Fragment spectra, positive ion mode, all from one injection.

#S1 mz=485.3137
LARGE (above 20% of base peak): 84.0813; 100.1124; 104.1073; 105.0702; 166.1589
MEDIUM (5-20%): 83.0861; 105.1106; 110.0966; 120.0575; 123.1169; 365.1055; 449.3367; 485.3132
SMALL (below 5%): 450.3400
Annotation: By mass alone: 166.1589 C11H20N+, 110.0966 C7H12N+, 105.0702 C8H9+, 104.1073 C5H14NO+, 100.1124 C6H14N+, 84.0813 C5H10N+, 83.0861 C6H11+. Candidate ion formulas, none certain: C26H46ClN2O4+, score 0.08. Elutes at 2.0 min. Collision energy 30.

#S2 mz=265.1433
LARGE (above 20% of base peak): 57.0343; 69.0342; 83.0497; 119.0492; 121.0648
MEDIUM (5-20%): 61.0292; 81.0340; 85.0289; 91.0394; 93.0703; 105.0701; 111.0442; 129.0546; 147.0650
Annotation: Ion formula probably C15H21O4+. The spectrum may be mixed. Elutes at 2.0 min. Collision energy 30.
Peaks: 147.0650 C6H11O4+ loss of C9H10; 129.0546 C6H9O3+ loss of C9H12O; 121.0648 C8H9O+ loss of C7H12O3; 119.0492 C8H7O+ loss of C7H14O3; 111.0442 C6H7O2+ loss of C9H14O2; 105.0701 C8H9+ loss of C7H12O4; 93.0703 C7H9+ loss of C8H12O4; 91.0394 C3H7O3+ loss of C12H14O; 85.0289 C4H5O2+ loss of C11H16O2; 83.0497 C5H7O+ loss of C10H14O3; 81.0340 C5H5O+ loss of C10H16O3; 69.0342 C4H5O+ loss of C11H16O3; 61.0292 C2H5O2+; 57.0343 C3H5O+
Candidates for C15H20O4 [M+H]+, with the chance of each: 13% COC1CCC2OC(c3ccc(C)cc3)OCC2O1 (in silico); 87% other

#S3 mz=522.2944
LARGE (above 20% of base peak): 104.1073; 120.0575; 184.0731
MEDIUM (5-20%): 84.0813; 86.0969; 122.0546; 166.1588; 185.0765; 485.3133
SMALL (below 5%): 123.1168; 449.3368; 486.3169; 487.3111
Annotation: By mass alone: 166.1588 C11H20N+, 104.1073 C5H14NO+, 86.0969 C5H12N+, 84.0813 C5H10N+. Candidate ion formulas, none certain: C23H45N3O8P+, score 0.12. The spectrum may be mixed. Elutes at 2.0 min. Collision energy 30.

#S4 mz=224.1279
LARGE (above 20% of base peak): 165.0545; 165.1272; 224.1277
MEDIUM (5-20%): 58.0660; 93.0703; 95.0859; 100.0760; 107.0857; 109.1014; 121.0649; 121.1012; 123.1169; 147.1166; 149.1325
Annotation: Ion formula probably C12H18NO3+. Elutes at 2.0 min. Collision energy 30.
Peaks: 224.1277 precursor; 165.1272 C11H17O+ loss of CHNO2; 165.0545 C9H9O3+ loss of C3H9N; 149.1325 C11H17+ loss of CHNO3; 147.1166 C11H15+ loss of CH3NO3; 121.1012 C9H13+ loss of C3H5NO3; 121.0649 C8H9O+ loss of C4H9NO2; 109.1014 C8H13+ loss of C4H5NO3; 107.0857 C8H11+ loss of C4H7NO3; 100.0760 C5H10NO+ loss of C7H8O2; 95.0859 C7H11+ loss of C5H7NO3; 93.0703 C7H9+ loss of C5H9NO3; 58.0660 C3H8N+ loss of C9H10O3

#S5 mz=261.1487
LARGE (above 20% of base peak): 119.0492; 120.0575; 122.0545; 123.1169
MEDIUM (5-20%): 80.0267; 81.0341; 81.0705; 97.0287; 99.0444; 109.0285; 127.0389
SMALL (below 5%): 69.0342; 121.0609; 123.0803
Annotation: Ion formula probably C16H21O3+. Elutes at 2.0 min. Collision energy 30.
Peaks: 127.0389 C6H7O3+ loss of C10H14; 123.0803 C8H11O+ loss of C8H10O2; 120.0575 C8H8O+•; 119.0492 C8H7O+ loss of C8H14O2; 109.0285 C6H5O2+ loss of C10H16O; 99.0444 C5H7O2+ loss of C11H14O; 97.0287 C5H5O2+ loss of C11H16O; 81.0705 C6H9+ loss of C10H12O3; 81.0341 C5H5O+ loss of C11H16O2; 80.0267 C5H4O+•; 69.0342 C4H5O+ loss of C12H16O2

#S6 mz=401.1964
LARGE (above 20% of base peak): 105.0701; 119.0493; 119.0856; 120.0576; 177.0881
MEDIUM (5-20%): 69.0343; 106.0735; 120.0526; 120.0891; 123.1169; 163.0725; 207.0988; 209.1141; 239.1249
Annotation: Ion formula probably C23H29O6+. The call may need more than this one scan. Elutes at 2.0 min. Collision energy 30.
Peaks: 120.0576 C8H8O+•; 119.0856 C9H11+; 119.0493 C8H7O+; 105.0701 C8H9+; 69.0343 C4H5O+
Candidates for C23H28O6 [M+H]+, with the chance of each: 26% 2-[2-(2-benzoyloxypropoxy)propoxy]propyl benzoate, CC(COC(=O)c1ccccc1)OCC(C)OCC(C)OC(=O)c1ccccc1; 9% 3-[3-(3-benzoyloxypropoxy)propoxy]propyl benzoate, O=C(OCCCOCCCOCCCOC(=O)c1ccccc1)c1ccccc1; 65% other

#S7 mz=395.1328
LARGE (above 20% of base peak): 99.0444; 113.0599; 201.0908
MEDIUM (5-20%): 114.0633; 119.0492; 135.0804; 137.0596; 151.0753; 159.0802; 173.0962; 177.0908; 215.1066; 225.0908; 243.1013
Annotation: Candidate ion formulas, none certain: C19H23O9+, score 0.81; C13H24N4O8P+, score 0.10. Assuming C19H23O9+: assigned ions: 243.1013 C15H15O3+, 225.0908 C15H13O2+, 215.1066 C14H15O2+, 201.0908 C13H13O2+, 177.0908 C11H13O2+, 173.0962 C12H13O+, 159.0802 C11H11O+, 151.0753 C9H11O2+, 137.0596 C8H9O2+, 135.0804 C9H11O+, 119.0492 C8H7O+, 113.0599 C6H9O2+, 99.0444 C5H7O2+. Elutes at 2.0 min. Collision energy 30.

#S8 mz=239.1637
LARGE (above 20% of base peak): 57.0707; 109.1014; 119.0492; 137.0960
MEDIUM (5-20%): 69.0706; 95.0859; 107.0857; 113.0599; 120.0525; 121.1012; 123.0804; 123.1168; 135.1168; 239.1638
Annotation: C14H23O3+; most likely C14H22O3 as [M+H]+. No structure assigned. Elutes at 2.1 min. Collision energy 30.
Peaks: 239.1638 precursor; 137.0960 C9H13O+ loss of C5H10O2; 135.1168 C10H15+ loss of C4H8O3; 123.0804 C8H11O+ loss of C6H12O2; 121.1012 C9H13+ loss of C5H10O3; 119.0492 C8H7O+ loss of C6H16O2; 113.0599 C6H9O2+ loss of C8H14O; 109.1014 C8H13+ loss of C6H10O3; 107.0857 C8H11+ loss of C6H12O3; 95.0859 C7H11+ loss of C7H12O3; 69.0706 C5H9+ loss of C9H14O3; 57.0707 C4H9+ loss of C10H14O3

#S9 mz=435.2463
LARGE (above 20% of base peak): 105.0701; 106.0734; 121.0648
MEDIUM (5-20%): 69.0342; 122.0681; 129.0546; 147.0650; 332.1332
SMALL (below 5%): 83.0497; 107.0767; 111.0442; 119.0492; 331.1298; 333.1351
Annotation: By mass alone: 129.0546 C6H9O3+, 121.0648 C8H9O+, 105.0701 C8H9+, 69.0342 C4H5O+. The spectrum may be mixed. Elutes at 2.1 min. Collision energy 30.

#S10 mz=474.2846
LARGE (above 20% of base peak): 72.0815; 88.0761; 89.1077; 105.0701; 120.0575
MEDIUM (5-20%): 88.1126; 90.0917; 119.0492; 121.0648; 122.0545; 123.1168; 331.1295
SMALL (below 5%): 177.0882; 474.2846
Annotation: By mass alone: 121.0648 C8H9O+, 105.0701 C8H9+, 90.0917 C4H12NO+, 89.1077 C4H13N2+, 88.1126 C5H14N+, 88.0761 C4H10NO+, 72.0815 C4H10N+. The spectrum may be mixed. Elutes at 2.1 min. Collision energy 30.

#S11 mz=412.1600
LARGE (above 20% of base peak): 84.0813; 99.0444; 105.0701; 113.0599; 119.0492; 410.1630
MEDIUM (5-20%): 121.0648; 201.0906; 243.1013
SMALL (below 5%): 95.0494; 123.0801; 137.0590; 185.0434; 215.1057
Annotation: By mass alone: 121.0648 C8H9O+, 113.0599 C6H9O2+, 105.0701 C8H9+, 99.0444 C5H7O2+, 84.0813 C5H10N+. Elutes at 2.1 min. Collision energy 30.

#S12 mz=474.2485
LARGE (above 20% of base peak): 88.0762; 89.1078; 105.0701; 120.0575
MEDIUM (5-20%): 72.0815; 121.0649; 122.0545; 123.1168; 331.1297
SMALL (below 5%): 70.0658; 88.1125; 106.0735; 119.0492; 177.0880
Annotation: By mass alone: 121.0649 C8H9O+, 105.0701 C8H9+, 89.1078 C4H13N2+, 88.0762 C4H10NO+, 72.0815 C4H10N+. Elutes at 2.1 min. Collision energy 30.

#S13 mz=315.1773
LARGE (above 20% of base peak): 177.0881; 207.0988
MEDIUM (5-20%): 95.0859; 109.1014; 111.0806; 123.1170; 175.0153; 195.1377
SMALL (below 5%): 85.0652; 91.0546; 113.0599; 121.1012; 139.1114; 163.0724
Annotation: By mass alone: 111.0806 C7H11O+, 109.1014 C8H13+, 95.0859 C7H11+. Elutes at 2.1 min. Collision energy 30.

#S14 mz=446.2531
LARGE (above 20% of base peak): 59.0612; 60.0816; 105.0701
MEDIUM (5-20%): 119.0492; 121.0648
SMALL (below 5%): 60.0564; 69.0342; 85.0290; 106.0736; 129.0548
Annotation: By mass alone: 121.0648 C8H9O+, 105.0701 C8H9+. Elutes at 2.1 min. Collision energy 30.

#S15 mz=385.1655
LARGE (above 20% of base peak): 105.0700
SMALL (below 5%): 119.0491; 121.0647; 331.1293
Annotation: By mass alone: 105.0700 C8H9+. Candidate ion formulas, none certain: C23H21N4O2+, score 0.36; C22H25O6+, score 0.20. Elutes at 2.1 min. Collision energy 30.

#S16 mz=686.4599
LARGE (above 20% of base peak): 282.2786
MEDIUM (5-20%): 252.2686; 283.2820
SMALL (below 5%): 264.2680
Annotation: Candidate ion formulas, none certain: C33H69NO11P+, score 0.29; C38H65NNaO8+, score 0.11. Elutes at 2.1 min. Collision energy 30.

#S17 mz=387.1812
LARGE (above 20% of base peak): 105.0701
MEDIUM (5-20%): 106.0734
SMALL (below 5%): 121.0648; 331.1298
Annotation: [M+H]+ of C22H26O6; a weak lead is Cc1ccc(C2OC3COC(c4ccc(C)cc4)OC3C(C(O)CO)O2)cc1 or something close to it. Elutes at 2.1 min. Collision energy 30.
Peaks: 105.0701 C8H9+
Candidates for C22H26O6 [M+H]+, with the chance of each: 36% Cc1ccc(C2OC3COC(c4ccc(C)cc4)OC3C(C(O)CO)O2)cc1; 5% Cc1ccc(C2OCC(C3OC(c4ccc(C)cc4)OC3C(O)CO)O2)cc1; 4% Cc1ccc(C2OCC(C(O)C(O)C3COC(c4ccc(C)cc4)O3)O2)cc1; 55% other

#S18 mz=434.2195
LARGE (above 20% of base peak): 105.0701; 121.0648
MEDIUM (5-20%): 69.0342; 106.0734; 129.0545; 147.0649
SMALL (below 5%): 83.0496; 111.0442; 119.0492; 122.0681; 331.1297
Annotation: By mass alone: 129.0545 C6H9O3+, 121.0648 C8H9O+, 105.0701 C8H9+, 69.0342 C4H5O+. The spectrum may be mixed. Elutes at 2.2 min. Collision energy 30.

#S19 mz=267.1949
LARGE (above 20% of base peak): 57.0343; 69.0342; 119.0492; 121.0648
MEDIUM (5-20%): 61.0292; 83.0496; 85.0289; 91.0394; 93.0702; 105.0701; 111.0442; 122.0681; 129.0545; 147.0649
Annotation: C16H27O3+; most likely C16H26O3 as [M+H]+. No structure assigned. The spectrum may be mixed. Elutes at 2.2 min. Collision energy 30.
Peaks: 129.0545 C6H9O3+ loss of C10H18; 121.0648 C8H9O+ loss of C8H18O2; 119.0492 C8H7O+ loss of C8H20O2; 111.0442 C6H7O2+ loss of C10H20O; 105.0701 C8H9+ loss of C8H18O3; 93.0702 C7H9+ loss of C9H18O3; 91.0394 C3H7O3+ loss of C13H20; 85.0289 C4H5O2+ loss of C12H22O; 83.0496 C5H7O+ loss of C11H20O2; 69.0342 C4H5O+ loss of C12H22O2; 61.0292 C2H5O2+; 57.0343 C3H5O+

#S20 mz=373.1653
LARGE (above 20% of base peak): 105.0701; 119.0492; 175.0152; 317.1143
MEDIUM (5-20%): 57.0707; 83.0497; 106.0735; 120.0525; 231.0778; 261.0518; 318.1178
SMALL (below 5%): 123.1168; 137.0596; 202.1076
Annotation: C21H25O6+; most likely C21H24O6 as [M+H]+. No structure assigned. The spectrum may be mixed. Elutes at 2.2 min. Collision energy 30.
Peaks: 119.0492 C8H7O+; 105.0701 C8H9+; 83.0497 C5H7O+; 57.0707 C4H9+
Candidates for C21H24O6 [M+H]+, with the chance of each: 14% Cc1ccc(C(=O)OCC(CO)(CO)COC(=O)c2ccc(C)cc2)cc1 (in silico); 86% other

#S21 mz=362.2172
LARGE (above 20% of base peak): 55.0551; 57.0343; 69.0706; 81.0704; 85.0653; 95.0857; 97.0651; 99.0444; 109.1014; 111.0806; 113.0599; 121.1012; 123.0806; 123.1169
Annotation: C17H32NO7+; most likely C17H28O7 as [M+NH4]+. No structure assigned. Elutes at 2.2 min. Collision energy 30.
Peaks: 123.0806 C8H11O+; 121.1012 C9H13+; 113.0599 C6H9O2+; 111.0806 C7H11O+; 109.1014 C8H13+; 99.0444 C5H7O2+; 97.0651 C6H9O+; 95.0857 C7H11+; 85.0653 C5H9O+; 81.0704 C6H9+; 69.0706 C5H9+; 57.0343 C3H5O+; 55.0551 C4H7+

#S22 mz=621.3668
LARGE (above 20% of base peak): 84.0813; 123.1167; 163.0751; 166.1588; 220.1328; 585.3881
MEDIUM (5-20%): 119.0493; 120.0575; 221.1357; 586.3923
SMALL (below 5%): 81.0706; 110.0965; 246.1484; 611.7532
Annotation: By mass alone: 166.1588 C11H20N+, 84.0813 C5H10N+. Elutes at 2.2 min. Collision energy 30.

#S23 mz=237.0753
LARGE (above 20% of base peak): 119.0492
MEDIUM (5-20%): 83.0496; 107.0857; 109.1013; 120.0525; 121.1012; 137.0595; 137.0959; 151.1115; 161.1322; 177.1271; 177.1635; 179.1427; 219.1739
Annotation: Ion formula probably C12H13O5+. The spectrum may be mixed. Elutes at 2.2 min. Collision energy 30.
Peaks: 137.0959 C9H13O+ loss of C3O4; 137.0595 C8H9O2+ loss of C4H4O3; 121.1012 C9H13+ loss of C3O5; 119.0492 C8H7O+ loss of C4H6O4; 107.0857 C8H11+ loss of C4H2O5; 83.0496 C5H7O+ loss of C7H6O4

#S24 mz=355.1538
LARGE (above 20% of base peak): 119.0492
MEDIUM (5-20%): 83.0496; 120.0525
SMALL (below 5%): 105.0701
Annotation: C21H23O5+; most likely C21H22O5 as [M+H]+. No structure assigned. Elutes at 2.3 min. Collision energy 30.
Peaks: 119.0492 C8H7O+; 83.0496 C5H7O+

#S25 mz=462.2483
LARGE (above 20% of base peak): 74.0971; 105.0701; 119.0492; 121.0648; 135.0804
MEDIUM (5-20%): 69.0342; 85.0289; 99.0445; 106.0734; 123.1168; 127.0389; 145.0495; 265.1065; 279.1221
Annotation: Ion formula probably C25H36NO7+. Elutes at 2.4 min. Collision energy 30.
Peaks: 145.0495 C6H9O4+; 135.0804 C9H11O+; 127.0389 C6H7O3+; 121.0648 C8H9O+; 119.0492 C8H7O+; 105.0701 C8H9+; 99.0445 C5H7O2+; 85.0289 C4H5O2+; 69.0342 C4H5O+

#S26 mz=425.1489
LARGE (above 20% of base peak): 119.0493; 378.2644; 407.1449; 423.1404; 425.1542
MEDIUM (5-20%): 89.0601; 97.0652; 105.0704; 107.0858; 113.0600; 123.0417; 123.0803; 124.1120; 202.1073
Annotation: By mass alone: 124.1120 C8H14N+, 123.0803 C8H11O+, 113.0600 C6H9O2+, 107.0858 C8H11+, 105.0704 C8H9+, 97.0652 C6H9O+, 89.0601 C4H9O2+. The spectrum may be mixed. Elutes at 2.4 min. Collision energy 30.

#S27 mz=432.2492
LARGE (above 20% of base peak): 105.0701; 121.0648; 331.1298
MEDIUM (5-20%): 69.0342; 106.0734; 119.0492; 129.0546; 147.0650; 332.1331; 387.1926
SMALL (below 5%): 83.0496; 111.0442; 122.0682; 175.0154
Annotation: Candidate ion formulas, none certain: C23H34N3O5+, score 0.51. If right, neutral C23H33N3O5, [M+H]+. Assuming C23H34N3O5+: fragments: 387.1926 C21H27N2O5+, 331.1298 C17H19N2O5+, 147.0650 C6H11O4+, 129.0546 C6H9O3+, 121.0648 C8H9O+, 119.0492 C8H7O+, 105.0701 C8H9+, 69.0342 C4H5O+. The spectrum may be mixed. Elutes at 2.4 min. Collision energy 30.

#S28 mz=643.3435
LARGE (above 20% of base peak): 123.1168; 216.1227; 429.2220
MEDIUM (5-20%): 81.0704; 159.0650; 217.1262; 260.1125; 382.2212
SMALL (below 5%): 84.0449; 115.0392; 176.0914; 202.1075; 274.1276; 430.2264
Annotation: By mass alone: 81.0704 C6H9+. Elutes at 2.4 min. Collision energy 30.

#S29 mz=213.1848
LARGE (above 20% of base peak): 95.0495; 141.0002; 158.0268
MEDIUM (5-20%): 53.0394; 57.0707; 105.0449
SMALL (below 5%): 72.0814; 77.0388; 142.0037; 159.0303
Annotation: C13H25O2+; most likely C13H24O2 as [M+H]+. No structure assigned. Much of the strong signal is not assigned to this ion. Elutes at 2.4 min. Collision energy 30.

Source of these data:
Organism or sample type: Cricetulus griseus
Instrument: Thermo Q Exactive Orbitrap
Study design: Lipidomics of Golgi membrane from Chinese hamster ovary cells to detect short acyl chain phosphatidylcholines. The finding suggests how short phosphatidic acid and diacylglycerol could be generated for COPI vesicle fission. Only one run is present, so there is no comparison.
Material: Golgi membrane from CHO cells
Extract: acidified chloroform/methanol (1:2)
Sample metadata: Golgi membrane sample; chromatography: Reversed phase; ACQUITY BEH C8 column (2.1 × 100 mm, 1.7 µm)
Data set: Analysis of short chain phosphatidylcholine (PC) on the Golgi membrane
